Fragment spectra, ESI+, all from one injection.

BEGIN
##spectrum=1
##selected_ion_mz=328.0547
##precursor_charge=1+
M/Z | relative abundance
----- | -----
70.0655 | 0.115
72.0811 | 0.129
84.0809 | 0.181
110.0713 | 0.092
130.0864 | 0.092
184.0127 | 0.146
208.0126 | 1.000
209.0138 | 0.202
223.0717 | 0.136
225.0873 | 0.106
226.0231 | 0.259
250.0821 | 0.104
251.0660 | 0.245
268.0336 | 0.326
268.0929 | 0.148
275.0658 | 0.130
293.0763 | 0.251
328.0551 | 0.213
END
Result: Neutral losses: C2H4O2 to 268.0336. Small ions: 84.0809 C5H10N+, 72.0811 C4H10N+, 70.0655 C4H8N+. Often a marker: 84.0809 (lysine or pipecolate immonium); isomers are possible. Formula: undetermined. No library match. Observed at 0.3 min.

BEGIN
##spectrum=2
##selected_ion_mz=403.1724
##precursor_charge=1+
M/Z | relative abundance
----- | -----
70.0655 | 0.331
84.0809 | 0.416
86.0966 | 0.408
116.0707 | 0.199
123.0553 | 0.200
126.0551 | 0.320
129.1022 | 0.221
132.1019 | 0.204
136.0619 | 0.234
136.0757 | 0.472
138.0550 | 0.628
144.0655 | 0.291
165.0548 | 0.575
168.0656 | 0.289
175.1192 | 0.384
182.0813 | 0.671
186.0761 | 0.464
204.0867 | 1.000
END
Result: Small ions: 86.0966 C5H12N+, 84.0809 C5H10N+, 70.0655 C4H8N+. Often a marker: 86.0966 (leucine or isoleucine immonium), 84.0809 (lysine or pipecolate immonium), 70.0655 (proline immonium); isomers are possible. Formula: undetermined. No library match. Observed at 0.4 min.

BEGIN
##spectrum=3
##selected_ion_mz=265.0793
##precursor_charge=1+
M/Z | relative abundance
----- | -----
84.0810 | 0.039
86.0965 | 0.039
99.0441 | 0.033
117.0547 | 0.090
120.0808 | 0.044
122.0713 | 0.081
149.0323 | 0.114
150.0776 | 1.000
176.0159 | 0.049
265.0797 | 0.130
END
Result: Main product ions: 149.0323 C5H6N2NaO2+, 120.0808 C8H10N+, 117.0547 C5H9O3+. The ion is C10H14N2NaO5+. Observed at 0.6 min.

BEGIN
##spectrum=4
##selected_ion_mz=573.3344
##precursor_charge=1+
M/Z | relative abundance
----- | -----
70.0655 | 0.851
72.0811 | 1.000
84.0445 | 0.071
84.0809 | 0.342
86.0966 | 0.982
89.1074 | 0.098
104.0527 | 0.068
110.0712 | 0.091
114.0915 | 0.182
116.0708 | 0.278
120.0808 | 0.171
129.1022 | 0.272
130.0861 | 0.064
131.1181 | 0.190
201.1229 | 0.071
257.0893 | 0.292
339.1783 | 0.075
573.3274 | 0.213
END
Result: Small ions: 86.0966 C5H12N+, 72.0811 C4H10N+, 70.0655 C4H8N+. Often a marker: 86.0966 (leucine or isoleucine immonium), 70.0655 (proline immonium); isomers are possible. Formula: undetermined. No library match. Observed at 2.4 min.

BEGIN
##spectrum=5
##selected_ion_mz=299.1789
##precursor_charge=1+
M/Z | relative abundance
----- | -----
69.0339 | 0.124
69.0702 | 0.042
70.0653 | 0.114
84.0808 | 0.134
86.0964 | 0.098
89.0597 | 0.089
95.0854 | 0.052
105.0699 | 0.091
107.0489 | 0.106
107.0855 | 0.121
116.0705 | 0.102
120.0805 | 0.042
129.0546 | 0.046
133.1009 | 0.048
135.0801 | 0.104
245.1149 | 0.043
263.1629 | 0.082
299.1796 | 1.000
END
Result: Small ions: 107.0855 C8H11+, 84.0808 C5H10N+, 69.0339 C4H5O+. Often a marker: 84.0808 (lysine or pipecolate immonium); isomers are possible. Formula: undetermined. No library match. Observed at 2.6 min.

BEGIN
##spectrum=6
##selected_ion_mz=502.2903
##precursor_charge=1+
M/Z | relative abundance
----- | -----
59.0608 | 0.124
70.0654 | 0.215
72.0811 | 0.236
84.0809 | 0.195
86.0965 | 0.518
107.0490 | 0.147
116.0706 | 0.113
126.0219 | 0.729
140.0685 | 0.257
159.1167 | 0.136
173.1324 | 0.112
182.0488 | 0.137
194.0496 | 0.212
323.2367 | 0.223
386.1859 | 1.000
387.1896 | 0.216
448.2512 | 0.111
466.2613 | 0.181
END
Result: Small ions: 86.0965 C5H12N+, 72.0811 C4H10N+, 70.0654 C4H8N+. Often a marker: 86.0965 (leucine or isoleucine immonium), 70.0654 (proline immonium); isomers are possible. Formula: undetermined. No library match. Observed at 2.8 min.

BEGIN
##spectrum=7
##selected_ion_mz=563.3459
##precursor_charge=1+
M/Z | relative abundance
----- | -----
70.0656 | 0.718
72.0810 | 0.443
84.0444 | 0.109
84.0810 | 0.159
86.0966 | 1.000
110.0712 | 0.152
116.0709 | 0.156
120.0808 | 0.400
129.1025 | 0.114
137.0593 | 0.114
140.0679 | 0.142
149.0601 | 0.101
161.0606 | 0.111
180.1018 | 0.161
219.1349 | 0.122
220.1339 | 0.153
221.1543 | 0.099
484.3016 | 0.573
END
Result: Small ions: 86.0966 C5H12N+, 72.0810 C4H10N+, 70.0656 C4H8N+. Often a marker: 86.0966 (leucine or isoleucine immonium), 70.0656 (proline immonium); isomers are possible. Formula: undetermined. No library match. Observed at 3.0 min.

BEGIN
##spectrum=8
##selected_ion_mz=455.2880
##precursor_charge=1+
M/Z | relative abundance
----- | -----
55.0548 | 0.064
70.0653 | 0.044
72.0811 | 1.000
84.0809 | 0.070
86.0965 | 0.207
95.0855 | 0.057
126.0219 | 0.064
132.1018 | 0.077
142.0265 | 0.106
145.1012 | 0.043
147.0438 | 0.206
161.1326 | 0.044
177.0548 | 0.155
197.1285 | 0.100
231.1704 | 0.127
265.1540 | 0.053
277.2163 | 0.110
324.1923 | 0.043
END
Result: Small ions: 86.0965 C5H12N+, 84.0809 C5H10N+, 72.0811 C4H10N+. Often a marker: 86.0965 (leucine or isoleucine immonium); isomers are possible. Formula: undetermined. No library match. Observed at 3.0 min.

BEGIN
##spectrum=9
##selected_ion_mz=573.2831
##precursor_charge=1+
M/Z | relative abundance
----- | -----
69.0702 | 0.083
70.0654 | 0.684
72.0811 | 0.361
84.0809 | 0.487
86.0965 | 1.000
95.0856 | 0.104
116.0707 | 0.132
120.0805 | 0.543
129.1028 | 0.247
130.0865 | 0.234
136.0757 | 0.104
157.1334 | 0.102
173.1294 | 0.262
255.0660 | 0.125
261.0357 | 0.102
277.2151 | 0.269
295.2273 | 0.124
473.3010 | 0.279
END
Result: Small ions: 120.0805 C8H10N+, 86.0965 C5H12N+, 70.0654 C4H8N+. Often a marker: 120.0805 (phenylalanine immonium), 86.0965 (leucine or isoleucine immonium), 70.0654 (proline immonium); isomers are possible. Formula: undetermined. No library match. Observed at 3.0 min.

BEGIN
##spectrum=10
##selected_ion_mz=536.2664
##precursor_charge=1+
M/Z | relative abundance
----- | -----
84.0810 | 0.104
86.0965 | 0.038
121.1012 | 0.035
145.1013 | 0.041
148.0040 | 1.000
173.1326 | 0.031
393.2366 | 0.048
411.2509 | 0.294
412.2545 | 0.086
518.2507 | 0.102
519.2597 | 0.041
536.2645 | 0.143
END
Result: Fragment formulas: 411.2509 C24H36NaO4+, 148.0040 C2H7NNaO3S+, 145.1013 C11H13+, 84.0810 C5H10N+. Tentatively CC(CCC(=O)NCCS(=O)(=O)O)C1CCC2C3C(O)CC4CC(O)CCC4(C)C3CC(=O)C12C or a related isomer (C26H43NO7S, [M+Na]+). Class: Steroids and steroid derivatives. Observed at 3.3 min.

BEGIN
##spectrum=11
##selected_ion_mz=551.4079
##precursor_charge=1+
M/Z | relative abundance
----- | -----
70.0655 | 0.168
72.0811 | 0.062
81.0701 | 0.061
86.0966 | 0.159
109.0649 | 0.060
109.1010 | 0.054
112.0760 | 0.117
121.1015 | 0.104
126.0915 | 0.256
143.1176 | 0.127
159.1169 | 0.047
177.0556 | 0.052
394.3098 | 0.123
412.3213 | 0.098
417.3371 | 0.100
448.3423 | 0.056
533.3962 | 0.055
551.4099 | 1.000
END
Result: Neutral losses: H2O to 533.3962. Small ions: 112.0760 C6H10NO+, 86.0966 C5H12N+, 70.0655 C4H8N+. Often a marker: 86.0966 (leucine or isoleucine immonium), 70.0655 (proline immonium); isomers are possible. Formula: undetermined. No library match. Observed at 3.5 min.

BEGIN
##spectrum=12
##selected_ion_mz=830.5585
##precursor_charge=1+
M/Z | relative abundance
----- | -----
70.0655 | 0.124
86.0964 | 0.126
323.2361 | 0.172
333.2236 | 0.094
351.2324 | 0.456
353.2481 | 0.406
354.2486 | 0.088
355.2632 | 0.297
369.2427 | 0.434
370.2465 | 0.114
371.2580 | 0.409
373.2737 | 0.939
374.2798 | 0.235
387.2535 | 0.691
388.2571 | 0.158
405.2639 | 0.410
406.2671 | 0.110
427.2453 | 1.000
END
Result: Small ions: 86.0964 C5H12N+, 70.0655 C4H8N+. Formula: undetermined. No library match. Observed at 3.8 min.

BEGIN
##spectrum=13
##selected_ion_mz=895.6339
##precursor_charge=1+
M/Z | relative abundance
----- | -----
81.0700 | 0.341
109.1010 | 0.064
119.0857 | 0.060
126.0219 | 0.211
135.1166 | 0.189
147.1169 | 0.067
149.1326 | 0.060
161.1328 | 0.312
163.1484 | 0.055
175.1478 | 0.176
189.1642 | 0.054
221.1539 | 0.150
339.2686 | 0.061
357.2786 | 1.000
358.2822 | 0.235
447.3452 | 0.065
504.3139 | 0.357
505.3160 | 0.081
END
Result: Small ions: 161.1328 C12H17+, 135.1166 C10H15+, 81.0700 C6H9+. Formula: undetermined. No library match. Observed at 4.5 min.

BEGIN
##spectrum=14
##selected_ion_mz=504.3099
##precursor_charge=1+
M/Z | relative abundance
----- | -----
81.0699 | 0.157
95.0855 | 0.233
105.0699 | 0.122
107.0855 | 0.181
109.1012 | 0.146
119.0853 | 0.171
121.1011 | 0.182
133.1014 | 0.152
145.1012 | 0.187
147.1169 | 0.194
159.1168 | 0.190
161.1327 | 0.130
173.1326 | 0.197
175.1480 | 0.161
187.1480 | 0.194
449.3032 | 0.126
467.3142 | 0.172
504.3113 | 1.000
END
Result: Ion C27H47NNaO4S+, likely [M+Na]+ of C27H47NO4S; structure open. Class: Steroids and steroid derivatives. Another ion of the same compound would help confirm this. Observed at 4.5 min.

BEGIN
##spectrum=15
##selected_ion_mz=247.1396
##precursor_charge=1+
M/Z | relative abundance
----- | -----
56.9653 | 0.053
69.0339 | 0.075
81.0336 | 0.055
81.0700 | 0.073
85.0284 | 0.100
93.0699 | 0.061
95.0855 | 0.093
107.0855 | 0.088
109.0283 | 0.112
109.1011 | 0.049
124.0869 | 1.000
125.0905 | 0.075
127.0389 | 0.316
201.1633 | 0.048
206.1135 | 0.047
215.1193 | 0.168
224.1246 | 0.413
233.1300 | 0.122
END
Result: Formula: undetermined. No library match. Observed at 4.7 min.

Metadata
Organism: Mus musculus
Mass spectrometer: Q Exactive
Study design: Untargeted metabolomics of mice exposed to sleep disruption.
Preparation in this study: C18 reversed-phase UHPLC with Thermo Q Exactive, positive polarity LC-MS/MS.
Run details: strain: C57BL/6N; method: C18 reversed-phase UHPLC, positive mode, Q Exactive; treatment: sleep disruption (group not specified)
Study: ONR MouseStudy
